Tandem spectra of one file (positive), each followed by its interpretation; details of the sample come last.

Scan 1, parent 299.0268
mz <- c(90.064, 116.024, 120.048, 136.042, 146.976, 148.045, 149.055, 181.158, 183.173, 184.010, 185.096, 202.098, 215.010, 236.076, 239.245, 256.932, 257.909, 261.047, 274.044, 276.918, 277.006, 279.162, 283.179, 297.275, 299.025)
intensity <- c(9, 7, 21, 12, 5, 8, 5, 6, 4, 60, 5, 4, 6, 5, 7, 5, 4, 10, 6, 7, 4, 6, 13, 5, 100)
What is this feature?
Likely formula C10H10N4O3S2 ([M+H]+, ion C10H11N4O3S2+). It comes off at 2.7 min.

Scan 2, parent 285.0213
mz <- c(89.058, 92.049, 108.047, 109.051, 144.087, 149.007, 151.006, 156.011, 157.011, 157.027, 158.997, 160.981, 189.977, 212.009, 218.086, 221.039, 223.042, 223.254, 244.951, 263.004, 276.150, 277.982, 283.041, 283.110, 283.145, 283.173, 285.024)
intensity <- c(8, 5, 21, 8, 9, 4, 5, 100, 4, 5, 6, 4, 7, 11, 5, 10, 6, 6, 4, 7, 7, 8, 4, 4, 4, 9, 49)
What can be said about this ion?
[M+H]+ of C10H9ClN4O2S; best candidate, uncertain: Sulfachloropyridazine, Nc1ccc(S(=O)(=O)Nc2ccc(Cl)nn2)cc1. Class: Benzene and substituted derivatives. It comes off at 2.8 min.
Peak assignments: 221.039 C10H9N2O2S+; 212.009 C7H5ClN4O2+•; 157.027 C5H6ClN4+; 156.011 C6H6NO2S+; 151.006 C7H4ClN2+; 92.049 C6H6N+
Possible structures for C10H9ClN4O2S [M+H]+ (probability): Sulfachloropyridazine, Nc1ccc(S(=O)(=O)Nc2ccc(Cl)nn2)cc1 0.58; Sulfaclozine, Nc1ccc(S(=O)(=O)Nc2cncc(Cl)n2)cc1 0.35; not listed 0.07

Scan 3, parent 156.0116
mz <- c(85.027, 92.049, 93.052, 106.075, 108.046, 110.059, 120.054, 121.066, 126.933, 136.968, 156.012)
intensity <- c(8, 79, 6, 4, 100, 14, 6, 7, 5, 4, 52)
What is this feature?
Ion formula probably C6H6NO2S+. A better scan would help confirm this. It comes off at 2.8 min.

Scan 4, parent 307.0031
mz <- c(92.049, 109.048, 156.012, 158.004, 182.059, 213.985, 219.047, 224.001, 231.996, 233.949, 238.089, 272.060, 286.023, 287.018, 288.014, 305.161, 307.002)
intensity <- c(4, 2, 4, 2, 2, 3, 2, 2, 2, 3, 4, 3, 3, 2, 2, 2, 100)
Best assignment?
Composition C10H9ClN4NaO2S+; not identified further. This ion alone may not settle the call. It comes off at 2.8 min.

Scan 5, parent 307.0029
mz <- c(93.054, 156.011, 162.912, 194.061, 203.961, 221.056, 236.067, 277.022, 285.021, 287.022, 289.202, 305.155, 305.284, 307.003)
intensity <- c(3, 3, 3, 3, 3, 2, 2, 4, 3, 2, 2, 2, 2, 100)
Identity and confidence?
Composition C10H9ClN4NaO2S+; not identified further. This ion alone may not settle the call. It comes off at 2.8 min.

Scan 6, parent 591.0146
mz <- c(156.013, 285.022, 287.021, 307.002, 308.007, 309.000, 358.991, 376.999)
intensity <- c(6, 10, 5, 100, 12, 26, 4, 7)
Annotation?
Composition C20H18Cl2N8NaO4S2+; not identified further. It comes off at 2.8 min.

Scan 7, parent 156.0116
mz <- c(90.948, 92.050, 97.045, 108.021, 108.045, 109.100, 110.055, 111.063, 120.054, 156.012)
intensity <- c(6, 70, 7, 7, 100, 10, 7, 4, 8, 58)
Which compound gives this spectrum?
[M+H-H2O]+ of C6H7NO3S; best candidate, uncertain: Sulfanilic acid, Nc1ccc(S(=O)(=O)O)cc1. A better scan would help confirm this. It comes off at 2.8 min.
Peak assignments: 156.012 C6H6NO2S+ (precursor); 108.045 C6H6NO+
Possible structures for C6H7NO3S [M+H-H2O]+ (probability): Sulfanilic acid, Nc1ccc(S(=O)(=O)O)cc1 0.70; Aniline-2-sulfonic acid, Nc1ccccc1S(=O)(=O)O 0.03; not listed 0.27

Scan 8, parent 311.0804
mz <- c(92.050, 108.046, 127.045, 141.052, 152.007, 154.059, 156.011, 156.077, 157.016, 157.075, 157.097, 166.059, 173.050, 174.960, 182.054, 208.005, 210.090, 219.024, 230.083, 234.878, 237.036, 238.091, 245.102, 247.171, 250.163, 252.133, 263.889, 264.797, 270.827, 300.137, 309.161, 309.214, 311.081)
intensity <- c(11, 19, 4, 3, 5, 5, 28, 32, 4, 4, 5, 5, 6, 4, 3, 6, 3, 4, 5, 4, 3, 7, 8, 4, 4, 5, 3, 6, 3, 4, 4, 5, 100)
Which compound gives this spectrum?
[M+H]+ of C12H14N4O4S; best candidate, uncertain: Sulfadimethoxine, COc1cc(NS(=O)(=O)c2ccc(N)cc2)nc(OC)n1. Class: Benzene and substituted derivatives. It comes off at 3.4 min.
Peak assignments: 311.081 C12H15N4O4S+ (precursor); 245.102 C12H13N4O2+; 208.005 C9H6NO3S+; 157.075 C10H9N2+; 156.011 C6H6NO2S+; 141.052 C5H7N3O2+•; 92.050 C6H6N+
Possible structures for C12H14N4O4S [M+H]+ (probability): Sulfadimethoxine, COc1cc(NS(=O)(=O)c2ccc(N)cc2)nc(OC)n1 0.58; Sulfadoxine, COc1ncnc(NS(=O)(=O)c2ccc(N)cc2)c1OC 0.26; sulphamoprine, COc1cc(OC)nc(NS(=O)(=O)c2ccc(N)cc2)n1 0.05; not listed 0.11

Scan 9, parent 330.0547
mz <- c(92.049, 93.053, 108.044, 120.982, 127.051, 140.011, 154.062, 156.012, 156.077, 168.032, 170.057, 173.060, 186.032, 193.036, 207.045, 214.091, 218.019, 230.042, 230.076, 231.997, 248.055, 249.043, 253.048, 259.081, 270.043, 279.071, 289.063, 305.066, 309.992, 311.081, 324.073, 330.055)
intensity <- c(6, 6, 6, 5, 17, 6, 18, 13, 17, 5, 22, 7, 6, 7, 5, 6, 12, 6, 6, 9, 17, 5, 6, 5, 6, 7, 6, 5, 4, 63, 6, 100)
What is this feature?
Small ions: 93.053 C3H9O3+, 92.049 C6H6N+. No confident formula. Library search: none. It comes off at 3.5 min.

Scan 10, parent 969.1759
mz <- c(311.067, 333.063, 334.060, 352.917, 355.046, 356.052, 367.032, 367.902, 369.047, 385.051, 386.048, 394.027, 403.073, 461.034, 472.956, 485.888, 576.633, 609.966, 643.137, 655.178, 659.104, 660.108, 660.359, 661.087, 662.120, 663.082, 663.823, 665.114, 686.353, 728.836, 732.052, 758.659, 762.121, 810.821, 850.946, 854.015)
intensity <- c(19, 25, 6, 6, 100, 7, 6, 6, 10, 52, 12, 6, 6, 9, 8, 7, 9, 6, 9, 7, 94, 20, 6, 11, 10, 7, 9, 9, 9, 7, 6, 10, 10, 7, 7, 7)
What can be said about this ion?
Ion formula probably C40H41O28+. It comes off at 3.5 min.
Peak assignments: 663.082 C28H23O19+; 661.087 C25H25O21+; 659.104 C26H27O20+; 655.178 C36H31O12+; 461.034 C20H13O13+; 386.048 C15H14O12+•; 355.046 C18H11O8+

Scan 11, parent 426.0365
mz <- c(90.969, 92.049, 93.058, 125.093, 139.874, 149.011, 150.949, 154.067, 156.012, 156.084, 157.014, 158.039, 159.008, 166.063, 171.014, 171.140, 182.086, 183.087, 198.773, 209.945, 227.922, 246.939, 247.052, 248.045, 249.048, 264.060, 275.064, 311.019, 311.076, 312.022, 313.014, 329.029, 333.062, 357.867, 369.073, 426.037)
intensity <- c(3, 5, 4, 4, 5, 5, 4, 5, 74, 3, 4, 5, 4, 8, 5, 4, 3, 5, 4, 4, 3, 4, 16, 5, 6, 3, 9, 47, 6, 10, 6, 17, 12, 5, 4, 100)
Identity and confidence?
Likely formula C15H15N5O4S3 ([M+H]+, ion C15H16N5O4S3+). A better scan would help confirm this. It comes off at 3.5 min.
Peak assignments: 426.037 C15H16N5O4S3+ (precursor); 329.029 C15H11N3O2S2+•; 313.014 C12H13N2O2S3+; 248.045 C6H10N5O4S+; 183.087 C7H11N4O2+; 156.012 C6H6NO2S+; 92.049 C6H6N+
Possible structures for C15H15N5O4S3 [M+H]+ (probability): Cc1nnc(NS(=O)(=O)c2ccc(NS(=O)(=O)c3ccc(N)cc3)cc2)s1 (in silico) 0.16; not listed 0.84

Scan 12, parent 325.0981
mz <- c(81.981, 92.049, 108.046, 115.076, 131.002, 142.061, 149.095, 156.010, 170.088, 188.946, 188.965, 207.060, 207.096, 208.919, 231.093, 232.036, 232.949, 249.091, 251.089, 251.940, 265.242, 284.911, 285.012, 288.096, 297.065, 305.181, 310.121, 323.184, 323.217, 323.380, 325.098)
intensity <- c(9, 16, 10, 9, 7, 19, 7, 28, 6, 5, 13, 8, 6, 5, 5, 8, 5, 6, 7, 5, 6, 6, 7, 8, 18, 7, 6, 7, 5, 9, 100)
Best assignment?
Likely formula C13H16N4O4S ([M+H]+, ion C13H17N4O4S+). A better scan would help confirm this. It comes off at 3.9 min.
Peak assignments: 325.098 C13H17N4O4S+ (precursor); 297.065 C11H13N4O4S+; 251.089 C11H13N3O4+•; 232.036 C10H6N3O4+; 207.096 C11H15N2S+; 156.010 C6H6NO2S+; 149.095 C10H13O+; 142.061 C5H8N3O2+; 115.076 C6H11O2+; 92.049 C6H6N+
Possible structures for C13H16N4O4S [M+H]+ (probability): CCOCn1ccc(NS(=O)(=O)c2ccc(N)cc2)nc1=O 0.13; CCOc1ncnc(NS(=O)(=O)c2ccc(N)cc2)c1OC 0.03; not listed 0.84

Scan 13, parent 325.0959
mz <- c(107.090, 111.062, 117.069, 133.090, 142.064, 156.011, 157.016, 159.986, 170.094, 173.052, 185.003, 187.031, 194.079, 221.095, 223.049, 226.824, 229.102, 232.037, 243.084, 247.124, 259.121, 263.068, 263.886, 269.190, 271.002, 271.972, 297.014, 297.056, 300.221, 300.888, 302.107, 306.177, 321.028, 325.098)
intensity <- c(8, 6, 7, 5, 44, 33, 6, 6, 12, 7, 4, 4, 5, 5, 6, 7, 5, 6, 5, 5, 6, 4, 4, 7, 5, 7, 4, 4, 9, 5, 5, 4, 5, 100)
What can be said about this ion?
Ion formula probably C13H17N4O4S+. It comes off at 3.9 min.

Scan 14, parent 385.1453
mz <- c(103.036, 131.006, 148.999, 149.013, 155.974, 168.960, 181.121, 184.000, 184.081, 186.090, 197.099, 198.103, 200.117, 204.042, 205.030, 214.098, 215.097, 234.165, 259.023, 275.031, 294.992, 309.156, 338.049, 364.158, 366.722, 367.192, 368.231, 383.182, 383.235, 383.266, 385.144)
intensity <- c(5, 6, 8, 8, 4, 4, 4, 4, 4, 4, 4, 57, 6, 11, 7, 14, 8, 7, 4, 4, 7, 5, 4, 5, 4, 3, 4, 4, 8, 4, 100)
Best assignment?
Likely formula C18H20N6O2S ([M+H]+, ion C18H21N6O2S+). A better scan would help confirm this. It comes off at 4.0 min.
Peak assignments: 385.144 C18H21N6O2S+ (precursor); 205.030 C11H9O2S+; 200.117 C12H14N3+; 197.099 C11H17OS+; 181.121 C11H17O2+
Possible structures for C18H20N6O2S [M+H]+ (probability): Cc1cc(C)nc(Nc2ccc(S(=O)(=O)Nc3nc(C)cc(C)n3)cc2)n1 (in silico) 0.14; not listed 0.86

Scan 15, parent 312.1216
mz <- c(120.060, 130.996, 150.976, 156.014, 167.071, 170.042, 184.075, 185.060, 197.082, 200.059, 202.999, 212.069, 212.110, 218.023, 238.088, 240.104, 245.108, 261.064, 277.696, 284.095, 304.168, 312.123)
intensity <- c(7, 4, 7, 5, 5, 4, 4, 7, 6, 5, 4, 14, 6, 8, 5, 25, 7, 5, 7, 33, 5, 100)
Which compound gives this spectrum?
Ion formula probably C18H18NO4+. A better scan would help confirm this. It comes off at 4.0 min.

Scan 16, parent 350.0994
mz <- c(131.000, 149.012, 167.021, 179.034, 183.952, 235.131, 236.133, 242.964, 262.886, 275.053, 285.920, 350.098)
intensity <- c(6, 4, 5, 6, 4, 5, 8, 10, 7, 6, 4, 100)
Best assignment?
Ion formula probably C18H17NNaO5+. A better scan would help confirm this. It comes off at 4.2 min.

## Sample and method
Species named by the depositors: Homo sapiens
Acquired on: maXis
Study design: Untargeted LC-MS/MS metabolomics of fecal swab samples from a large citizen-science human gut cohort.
Title: AmericanGut3K dataset
